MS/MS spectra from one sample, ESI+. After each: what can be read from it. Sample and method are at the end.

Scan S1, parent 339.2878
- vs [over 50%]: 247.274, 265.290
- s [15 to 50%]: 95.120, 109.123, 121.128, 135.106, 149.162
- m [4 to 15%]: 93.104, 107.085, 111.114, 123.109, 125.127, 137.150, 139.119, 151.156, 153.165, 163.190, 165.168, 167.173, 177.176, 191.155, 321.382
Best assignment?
Tentative composition C21H39O3+. A better scan would help confirm this. Some main peaks are unassigned, so the spectrum may be mixed. Observed at 1404 s.

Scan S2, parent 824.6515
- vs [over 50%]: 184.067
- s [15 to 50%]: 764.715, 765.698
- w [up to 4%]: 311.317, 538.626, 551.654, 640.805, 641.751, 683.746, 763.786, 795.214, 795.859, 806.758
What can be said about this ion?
Tentative composition C48H91NO7P+. A better scan would help confirm this. Some main peaks are unassigned, so the spectrum may be mixed. Observed at 1387 s.

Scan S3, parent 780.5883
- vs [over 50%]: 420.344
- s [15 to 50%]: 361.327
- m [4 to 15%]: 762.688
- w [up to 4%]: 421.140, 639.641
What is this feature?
Tentative composition C45H83NO7P+. A better scan would help confirm this. Observed at 1387 s.

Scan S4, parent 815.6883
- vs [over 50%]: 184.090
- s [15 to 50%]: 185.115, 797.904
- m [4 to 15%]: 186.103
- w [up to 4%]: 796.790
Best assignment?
Tentative composition C47H94N2O6P+. The selected precursor is its M+2 isotope peak. Observed at 1405 s.

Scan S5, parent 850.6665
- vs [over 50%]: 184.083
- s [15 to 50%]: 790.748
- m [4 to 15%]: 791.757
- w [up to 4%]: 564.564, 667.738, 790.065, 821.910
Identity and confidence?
Tentative composition C50H93NO7P+. A better scan would help confirm this. Observed at 1385 s.

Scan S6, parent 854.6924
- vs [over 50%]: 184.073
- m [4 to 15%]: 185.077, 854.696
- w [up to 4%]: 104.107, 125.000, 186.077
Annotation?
Ion C50H97NO7P+, likely [M+H]+ of C50H96NO7P; structure open. Estimated probability 0.80. Observed at 1439 s.
Annotated peaks: 184.073 C5H15NO4P+; 854.696 C50H97NO7P+ precursor

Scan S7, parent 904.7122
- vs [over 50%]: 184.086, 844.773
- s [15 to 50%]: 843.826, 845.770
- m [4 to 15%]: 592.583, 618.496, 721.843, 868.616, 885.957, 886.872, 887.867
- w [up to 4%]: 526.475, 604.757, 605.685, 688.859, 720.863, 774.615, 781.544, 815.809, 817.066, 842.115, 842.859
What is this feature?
Tentative composition C54H99NO7P+. A better scan would help confirm this. Observed at 1441 s.

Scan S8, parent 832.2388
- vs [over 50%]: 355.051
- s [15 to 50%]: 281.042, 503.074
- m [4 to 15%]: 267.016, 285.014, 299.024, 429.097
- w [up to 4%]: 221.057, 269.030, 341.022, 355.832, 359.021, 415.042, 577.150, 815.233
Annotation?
Reads as siloxane background ion. A better scan would help confirm this. Estimated probability 0.93. Observed at 1420 s.

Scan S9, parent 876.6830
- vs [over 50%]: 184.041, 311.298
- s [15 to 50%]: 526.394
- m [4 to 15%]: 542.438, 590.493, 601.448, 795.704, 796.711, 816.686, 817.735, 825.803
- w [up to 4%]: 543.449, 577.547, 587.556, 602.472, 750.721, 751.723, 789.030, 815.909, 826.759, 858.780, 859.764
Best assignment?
Tentative composition C52H95NO7P+. A better scan would help confirm this. Some main peaks are unassigned, so the spectrum may be mixed. Observed at 1432 s.

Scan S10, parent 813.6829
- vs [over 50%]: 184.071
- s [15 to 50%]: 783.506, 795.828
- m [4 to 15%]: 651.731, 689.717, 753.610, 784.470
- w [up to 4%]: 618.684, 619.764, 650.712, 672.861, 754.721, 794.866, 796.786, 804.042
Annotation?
Ion formula C47H94N2O6P+; adduct and structure open. Observed at 1432 s.

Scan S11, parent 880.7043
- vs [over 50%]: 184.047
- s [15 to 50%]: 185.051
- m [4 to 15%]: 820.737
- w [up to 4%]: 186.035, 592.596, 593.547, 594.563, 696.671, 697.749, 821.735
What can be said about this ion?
Tentative composition C52H97NO7P+. The selected precursor is its M+2 isotope peak. Observed at 1436 s.

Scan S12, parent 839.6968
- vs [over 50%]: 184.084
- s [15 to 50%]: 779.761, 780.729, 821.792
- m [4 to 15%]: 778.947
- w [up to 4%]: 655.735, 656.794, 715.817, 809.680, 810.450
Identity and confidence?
Ion C49H96N2O6P+, likely [M+H]+ of C49H95N2O6P; structure open. A better scan would help confirm this. Estimated probability 0.86. Observed at 1401 s.
Annotated peaks: 184.084 C8H12N2O3+•

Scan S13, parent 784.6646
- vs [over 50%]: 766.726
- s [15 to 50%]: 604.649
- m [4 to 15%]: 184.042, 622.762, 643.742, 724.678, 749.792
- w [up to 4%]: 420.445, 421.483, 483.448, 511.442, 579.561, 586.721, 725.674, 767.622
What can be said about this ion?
Tentative composition C46H90NO8+. A better scan would help confirm this. Some main peaks are unassigned, so the spectrum may be mixed. Observed at 1419 s.

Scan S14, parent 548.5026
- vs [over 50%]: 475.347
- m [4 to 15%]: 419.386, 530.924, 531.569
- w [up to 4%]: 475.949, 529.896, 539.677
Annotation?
Ion formula C35H66NO3+; adduct and structure open. A better scan would help confirm this. Some main peaks are unassigned, so the spectrum may be mixed. Observed at 1411 s.

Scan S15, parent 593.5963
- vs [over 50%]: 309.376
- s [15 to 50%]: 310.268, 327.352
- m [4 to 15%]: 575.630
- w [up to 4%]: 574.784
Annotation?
Ion formula C38H77N2O2+; adduct and structure open. A better scan would help confirm this. Some main peaks are unassigned, so the spectrum may be mixed. Observed at 1439 s.

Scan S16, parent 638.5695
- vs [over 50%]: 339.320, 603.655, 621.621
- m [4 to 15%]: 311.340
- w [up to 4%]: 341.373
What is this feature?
Tentative composition C39H76NO5+. A better scan would help confirm this. Some main peaks are unassigned, so the spectrum may be mixed. Observed at 1403 s.

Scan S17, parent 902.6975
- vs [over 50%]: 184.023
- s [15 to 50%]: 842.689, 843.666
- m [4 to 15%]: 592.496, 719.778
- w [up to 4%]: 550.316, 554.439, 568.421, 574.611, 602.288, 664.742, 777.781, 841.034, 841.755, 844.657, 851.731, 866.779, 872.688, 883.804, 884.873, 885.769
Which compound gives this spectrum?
Tentative composition C54H97NO7P+. A better scan would help confirm this. Observed at 1421 s.

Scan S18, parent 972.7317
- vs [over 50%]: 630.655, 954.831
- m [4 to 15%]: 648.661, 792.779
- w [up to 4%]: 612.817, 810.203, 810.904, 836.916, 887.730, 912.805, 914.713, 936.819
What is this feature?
Tentative composition C54H102NO13+. A better scan would help confirm this. Some main peaks are unassigned, so the spectrum may be mixed. Observed at 1382 s.

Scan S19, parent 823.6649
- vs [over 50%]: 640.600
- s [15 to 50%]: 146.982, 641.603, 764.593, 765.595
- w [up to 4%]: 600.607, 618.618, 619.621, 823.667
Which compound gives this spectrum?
Ion C46H93N2NaO6P+, likely [M+Na]+ of C46H93N2O6P; structure open. Likely class: Sphingolipids. Estimated probability 0.89. Observed at 1425 s.
Annotated peaks: 146.982 C2H5NaO4P+; 764.593 C43H84NNaO6P+ (loss of C3H9N); 823.667 C46H93N2NaO6P+ precursor

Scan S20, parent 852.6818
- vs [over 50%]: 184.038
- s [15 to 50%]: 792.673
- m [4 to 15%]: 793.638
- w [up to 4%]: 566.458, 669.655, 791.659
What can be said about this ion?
Ion formula C50H95NO7P+; adduct and structure open. A better scan would help confirm this. Observed at 1439 s.

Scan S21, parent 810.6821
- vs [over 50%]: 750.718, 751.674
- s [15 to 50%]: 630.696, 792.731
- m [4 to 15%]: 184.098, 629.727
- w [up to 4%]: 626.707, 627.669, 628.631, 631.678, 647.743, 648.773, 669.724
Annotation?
Tentative composition C48H92NO8+. A better scan would help confirm this. Some main peaks are unassigned, so the spectrum may be mixed. Observed at 1410 s.

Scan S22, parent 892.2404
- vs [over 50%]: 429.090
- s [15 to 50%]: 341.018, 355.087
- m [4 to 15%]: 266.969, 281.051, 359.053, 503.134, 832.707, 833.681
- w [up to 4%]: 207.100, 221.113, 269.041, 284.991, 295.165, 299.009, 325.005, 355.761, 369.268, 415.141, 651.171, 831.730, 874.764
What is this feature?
Reads as siloxane background ion. Estimated probability 0.95. Observed at 1437 s.

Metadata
Organism: Homo sapiens
MS platform: LTQ Velos ETD
Method: LC-MS/MS lipidomics positive mode
Clinical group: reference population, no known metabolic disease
Material: blood plasma
Study: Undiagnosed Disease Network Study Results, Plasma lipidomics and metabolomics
